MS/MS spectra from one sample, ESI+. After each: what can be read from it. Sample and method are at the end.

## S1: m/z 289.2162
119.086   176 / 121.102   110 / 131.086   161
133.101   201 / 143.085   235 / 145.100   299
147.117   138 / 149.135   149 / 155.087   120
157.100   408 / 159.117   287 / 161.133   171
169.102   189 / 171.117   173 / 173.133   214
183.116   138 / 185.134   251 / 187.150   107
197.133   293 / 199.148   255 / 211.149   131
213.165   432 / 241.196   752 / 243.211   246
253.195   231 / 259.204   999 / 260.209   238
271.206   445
Mass differences fit H2O to 271.206, CH2O to 259.204, 2 H2O to 253.195, CH2O2 to 243.211. Fragments: 271.206 C19H27O+, 241.196 C18H25+, 213.165 C16H21+. The ion is C19H29O2+. It comes off at 313 s.

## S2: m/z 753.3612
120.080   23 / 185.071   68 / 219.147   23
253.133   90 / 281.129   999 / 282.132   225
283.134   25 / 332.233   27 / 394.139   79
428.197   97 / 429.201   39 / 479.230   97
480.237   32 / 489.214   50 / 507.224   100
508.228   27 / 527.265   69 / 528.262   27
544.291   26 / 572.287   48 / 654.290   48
Fragment formulas: 507.224 C27H31N4O6+, 479.230 C26H31N4O5+, 428.197 C26H26N3O3+, 281.129 C17H17N2O2+, 253.133 C16H17N2O+, 185.071 C11H9N2O+. Best ion formula, uncertain: C41H49N6O8+. It comes off at 359 s.

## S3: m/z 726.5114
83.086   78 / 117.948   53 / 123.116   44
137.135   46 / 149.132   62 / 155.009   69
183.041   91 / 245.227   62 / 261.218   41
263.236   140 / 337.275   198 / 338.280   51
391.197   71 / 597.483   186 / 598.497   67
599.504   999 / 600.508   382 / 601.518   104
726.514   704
The ion is C38H73NNaO10+. Class: Sphingolipids. Another ion of the same compound would help confirm this. It comes off at 546 s.

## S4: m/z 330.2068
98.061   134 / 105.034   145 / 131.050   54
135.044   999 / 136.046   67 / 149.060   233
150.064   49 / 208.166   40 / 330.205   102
Fragments: 149.060 C9H9O2+, 135.044 C8H7O2+. Tentatively Piperamide-C9:1, O=C(CCCCCCC=Cc1ccc2c(c1)OCO2)N1CCCC1 (C20H27NO3, [M+H]+). Class: Benzodioxoles. It comes off at 417 s.
Chance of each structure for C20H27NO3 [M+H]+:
  Piperamide-C9:1, O=C(CCCCCCC=Cc1ccc2c(c1)OCO2)N1CCCC1 (0.63)
  other (0.37)

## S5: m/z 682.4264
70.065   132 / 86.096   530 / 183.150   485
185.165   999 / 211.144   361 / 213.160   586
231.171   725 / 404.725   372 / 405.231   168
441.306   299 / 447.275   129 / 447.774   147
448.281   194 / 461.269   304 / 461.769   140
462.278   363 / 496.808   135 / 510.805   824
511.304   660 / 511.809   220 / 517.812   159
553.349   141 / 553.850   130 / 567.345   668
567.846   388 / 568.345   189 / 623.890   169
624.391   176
Small ions: 86.096 C5H12N+, 70.065 C4H8N+. It comes off at 287 s.

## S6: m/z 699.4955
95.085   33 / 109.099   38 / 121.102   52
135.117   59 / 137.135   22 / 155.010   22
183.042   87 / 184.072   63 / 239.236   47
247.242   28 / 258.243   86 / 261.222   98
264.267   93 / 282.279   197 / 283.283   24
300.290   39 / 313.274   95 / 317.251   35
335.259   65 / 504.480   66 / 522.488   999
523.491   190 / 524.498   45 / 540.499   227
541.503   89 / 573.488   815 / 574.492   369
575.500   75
Fragments: 573.488 C37H65O4+, 335.259 C21H35O3+, 313.274 C19H37O3+, 183.042 C5H12O5P+, 135.117 C10H15+, 121.102 C9H13+. Ion C39H72O8P+, likely [M+H]+ of C39H71O8P; structure open. It comes off at 595 s.

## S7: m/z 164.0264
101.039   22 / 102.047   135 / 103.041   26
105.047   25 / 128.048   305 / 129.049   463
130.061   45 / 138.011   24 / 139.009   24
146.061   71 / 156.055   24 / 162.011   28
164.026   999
Assigned ions: 138.011 C7H5ClN+, 101.039 C8H5+. Best ion formula, uncertain: C9H7ClN+. It comes off at 329 s.

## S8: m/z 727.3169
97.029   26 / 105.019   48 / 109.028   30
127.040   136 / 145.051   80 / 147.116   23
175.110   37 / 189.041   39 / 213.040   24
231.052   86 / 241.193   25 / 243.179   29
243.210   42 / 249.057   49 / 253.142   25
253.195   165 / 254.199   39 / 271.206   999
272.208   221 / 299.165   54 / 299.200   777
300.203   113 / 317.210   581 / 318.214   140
Fragment formulas: 299.200 C20H27O2+, 271.206 C19H27O+. Best ion formula, uncertain: C35H51O16+. Class: Prenol lipids. It comes off at 320 s.

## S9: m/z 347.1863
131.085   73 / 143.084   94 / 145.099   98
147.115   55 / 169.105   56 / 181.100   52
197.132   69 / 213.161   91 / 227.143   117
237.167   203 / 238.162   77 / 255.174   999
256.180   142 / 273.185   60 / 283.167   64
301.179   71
Assigned ions: 255.174 C18H23O+, 227.143 C16H19O+. Best ion formula, uncertain: C20H27O5+. It comes off at 278 s.

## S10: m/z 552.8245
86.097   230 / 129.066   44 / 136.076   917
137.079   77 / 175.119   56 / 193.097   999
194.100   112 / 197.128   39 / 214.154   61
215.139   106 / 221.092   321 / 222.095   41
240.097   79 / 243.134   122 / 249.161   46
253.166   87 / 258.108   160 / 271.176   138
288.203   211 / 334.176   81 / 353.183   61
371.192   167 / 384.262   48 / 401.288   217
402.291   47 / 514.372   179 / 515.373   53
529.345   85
Small ions: 136.076 C8H10NO+, 86.097 C5H12N+. It comes off at 285 s.

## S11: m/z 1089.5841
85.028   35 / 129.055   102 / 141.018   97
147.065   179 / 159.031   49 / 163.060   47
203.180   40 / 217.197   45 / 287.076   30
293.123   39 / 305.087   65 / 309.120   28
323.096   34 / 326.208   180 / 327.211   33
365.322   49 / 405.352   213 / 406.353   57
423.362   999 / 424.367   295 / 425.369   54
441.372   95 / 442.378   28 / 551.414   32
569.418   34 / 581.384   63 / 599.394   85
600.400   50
Main product ions: 423.362 C30H47O+, 405.352 C30H45+, 147.065 C6H11O4+, 129.055 C6H9O3+. [M+H]+ of C54H88O22; a weak lead is CC1OC(OC2C(OC3C(OC4CCC5(C)C(CCC6(C)C5CC=C5C7CC(C)(C)CC(OC8OC(C)C(O)C(O)C8O)C7(C)CCC56C)C4(C)CO)OC(C(=O)O)C(O)C3O)OC(CO)C(O)C2O)C(O)C(O)C1O or something close to it. It comes off at 303 s.
Chance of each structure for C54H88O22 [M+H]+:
  CC1OC(OC2C(OC3C(OC4CCC5(C)C(CCC6(C)C5CC=C5C7CC(C)(C)CC(OC8OC(C)C(O)C(O)C8O)C7(C)CCC56C)C4(C)CO)OC(C(=O)O)C(O)C3O)OC(CO)C(O)C2O)C(O)C(O)C1O (0.32)
  other (0.68)

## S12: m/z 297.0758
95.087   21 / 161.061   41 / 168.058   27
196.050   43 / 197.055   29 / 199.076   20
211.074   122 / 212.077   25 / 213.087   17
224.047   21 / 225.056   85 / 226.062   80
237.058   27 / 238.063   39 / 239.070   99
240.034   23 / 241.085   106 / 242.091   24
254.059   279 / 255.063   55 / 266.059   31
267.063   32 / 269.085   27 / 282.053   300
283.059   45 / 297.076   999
Best ion formula, uncertain: C17H13O5+. Another ion of the same compound would help confirm this. It comes off at 327 s.

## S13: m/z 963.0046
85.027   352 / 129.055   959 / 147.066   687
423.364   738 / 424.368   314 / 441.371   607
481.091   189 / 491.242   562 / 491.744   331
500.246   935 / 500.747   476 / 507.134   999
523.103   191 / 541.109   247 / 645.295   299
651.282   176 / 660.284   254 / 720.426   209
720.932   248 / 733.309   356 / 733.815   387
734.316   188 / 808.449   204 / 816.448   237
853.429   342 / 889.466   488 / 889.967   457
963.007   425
Small ions: 147.066 C6H11O4+, 129.055 C6H9O3+. It comes off at 348 s.

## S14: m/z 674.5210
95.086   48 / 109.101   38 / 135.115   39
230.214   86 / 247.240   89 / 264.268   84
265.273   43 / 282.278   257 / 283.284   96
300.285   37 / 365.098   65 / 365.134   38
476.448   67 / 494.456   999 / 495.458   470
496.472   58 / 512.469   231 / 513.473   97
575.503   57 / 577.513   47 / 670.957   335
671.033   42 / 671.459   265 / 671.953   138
Mass differences fit C6H10O5 to 512.469, C6H12O6 to 494.456. Fragment formulas: 512.469 C31H62NO4+, 494.456 C31H60NO3+, 264.268 C18H34N+. Ion C37H72NO9+, likely [M+H]+ of C37H71NO9; structure open. It comes off at 562 s.

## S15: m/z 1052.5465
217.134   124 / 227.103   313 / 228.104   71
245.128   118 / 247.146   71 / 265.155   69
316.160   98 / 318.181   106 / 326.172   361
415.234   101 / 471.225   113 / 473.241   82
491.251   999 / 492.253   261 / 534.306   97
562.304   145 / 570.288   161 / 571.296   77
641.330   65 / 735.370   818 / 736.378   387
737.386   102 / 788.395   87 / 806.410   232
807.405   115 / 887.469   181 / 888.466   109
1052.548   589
Fragments: 245.128 C14H17N2O2+, 217.134 C13H17N2O+. [M+H]+ of C55H73N9O12; a weak lead is CC(NC(=O)C(NC(=O)C(N)Cc1ccccc1)C(C)C)C(=O)N1CCCC1C(=O)NC(Cc1ccccc1)C(=O)N1CCCC1C(=O)NC(CCC(=O)O)C(=O)NC(C(=O)NC(Cc1ccccc1)C(=O)O)C(C)C or something close to it. Class: Carboxylic acids and derivatives. It comes off at 298 s.
Chance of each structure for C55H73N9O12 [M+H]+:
  CC(NC(=O)C(NC(=O)C(N)Cc1ccccc1)C(C)C)C(=O)N1CCCC1C(=O)NC(Cc1ccccc1)C(=O)N1CCCC1C(=O)NC(CCC(=O)O)C(=O)NC(C(=O)NC(Cc1ccccc1)C(=O)O)C(C)C (0.67)
  other (0.33)

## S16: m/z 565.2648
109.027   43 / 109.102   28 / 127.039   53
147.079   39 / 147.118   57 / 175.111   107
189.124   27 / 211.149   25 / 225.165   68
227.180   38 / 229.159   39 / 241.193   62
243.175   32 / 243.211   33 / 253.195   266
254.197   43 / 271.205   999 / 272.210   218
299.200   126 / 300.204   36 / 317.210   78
Best ion formula, uncertain: C29H41O11+. It comes off at 342 s.

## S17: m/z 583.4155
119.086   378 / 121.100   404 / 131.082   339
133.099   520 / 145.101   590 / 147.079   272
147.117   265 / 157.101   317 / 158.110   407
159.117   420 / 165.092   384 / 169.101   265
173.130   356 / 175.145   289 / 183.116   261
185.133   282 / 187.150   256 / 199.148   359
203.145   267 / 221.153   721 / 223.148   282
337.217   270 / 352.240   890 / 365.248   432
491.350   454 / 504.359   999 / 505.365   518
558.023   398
Ion C40H55O3+, likely [M+H]+ of C40H54O3; structure open. Class: Prenol lipids. It comes off at 564 s.
Chance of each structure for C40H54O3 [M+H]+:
  Cyclodiadinoxanthin, CC(C#CC1=C(C)CC(O)CC1(C)C)=CC=CC(C)=CC=CC=C(C)C=CC=C(C)C=CC12OC(CC1(C)C)CC2(C)O (0.14)
  7,8-Didehydrodeepoxysalmoxanthin/ Gobiusxanthin, CC(C#CC1=C(C)CC(O)CC1(C)C)=CC=CC(C)=CC=CC=C(C)C=CC=C(C)C=CC1(O)C(C)=CC(O)CC1(C)C (0.10)
  fritschiellaxanthin, CC(C=CC=C(C)C=CC1=C(C)C(=O)C(O)CC1(C)C)=CC=CC=C(C)C=CC=C(C)C=CC1C(C)=CC(O)CC1(C)C (0.06)
  other (0.70)

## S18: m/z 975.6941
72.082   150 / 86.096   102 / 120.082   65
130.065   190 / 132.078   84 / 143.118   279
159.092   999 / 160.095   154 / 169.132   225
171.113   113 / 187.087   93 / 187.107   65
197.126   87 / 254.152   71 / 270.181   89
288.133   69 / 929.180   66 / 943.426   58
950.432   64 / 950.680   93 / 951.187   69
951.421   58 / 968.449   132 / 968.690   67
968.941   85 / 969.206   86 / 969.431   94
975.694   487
Small ions: 171.113 C8H15N2O2+, 159.092 C10H11N2+, 143.118 C7H15N2O+, 130.065 C9H8N+. It comes off at 316 s.

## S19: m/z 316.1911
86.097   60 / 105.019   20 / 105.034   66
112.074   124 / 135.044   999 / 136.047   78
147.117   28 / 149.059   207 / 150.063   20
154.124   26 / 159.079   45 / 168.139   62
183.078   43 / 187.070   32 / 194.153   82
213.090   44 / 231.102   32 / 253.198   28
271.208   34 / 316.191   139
Best ion formula, uncertain: C19H26NO3+. This spectrum alone may not be enough to confirm it. It comes off at 401 s.

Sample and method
Source given for the study: food metagenome
Acquired on: maXis
Study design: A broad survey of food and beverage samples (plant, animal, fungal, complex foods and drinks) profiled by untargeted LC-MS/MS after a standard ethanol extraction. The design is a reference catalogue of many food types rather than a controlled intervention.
Food category: food_source_plant
Setting: solid material, frozen
Method: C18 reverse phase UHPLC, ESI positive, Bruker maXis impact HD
Material: Peas_cowpeas_field_peas_or_blackeye_peas_not_dried_cooked_NS_as_to_form_fat_not_added_in_cooking
Extract: ethanol-water (19:1)
Dataset: GFOP - Food - Beverage - Data set 1
Repository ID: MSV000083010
